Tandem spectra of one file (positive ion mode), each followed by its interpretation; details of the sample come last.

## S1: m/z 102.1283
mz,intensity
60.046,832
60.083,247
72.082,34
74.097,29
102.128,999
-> Tentative composition C6H16N+. Elutes at 8.4 min.

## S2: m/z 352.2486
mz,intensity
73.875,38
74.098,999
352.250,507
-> Composition C20H34NO4+; not identified further. A better scan would help confirm this. Elutes at 8.9 min.

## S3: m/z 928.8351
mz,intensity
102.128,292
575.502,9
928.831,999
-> Tentative composition C59H110NO6+. A better scan would help confirm this. Estimated probability 0.71. Elutes at 10.0 min.

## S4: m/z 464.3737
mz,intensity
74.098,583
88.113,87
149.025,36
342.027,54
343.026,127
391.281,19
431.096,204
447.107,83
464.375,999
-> Tentative composition C28H50NO4+. A better scan would help confirm this. Elutes at 11.0 min.

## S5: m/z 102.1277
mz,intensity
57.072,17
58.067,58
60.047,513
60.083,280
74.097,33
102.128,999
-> Tentative composition C6H16N+. Elutes at 11.2 min.

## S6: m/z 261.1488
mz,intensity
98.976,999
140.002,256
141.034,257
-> Tentative composition C16H21O3+. Elutes at 11.4 min.

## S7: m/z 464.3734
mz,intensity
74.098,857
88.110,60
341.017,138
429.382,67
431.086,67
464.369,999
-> Tentative composition C28H50NO4+. Class: Steroids and steroid derivatives. Estimated probability 0.76. Elutes at 11.5 min.
Peak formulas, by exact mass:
464.369 precursor
74.098 C4H12N+

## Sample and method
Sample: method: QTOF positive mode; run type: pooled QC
Study: Metabolomics Workbench ST000722 - GNPS - Metabolomics of Diapause in Aedes albopictus
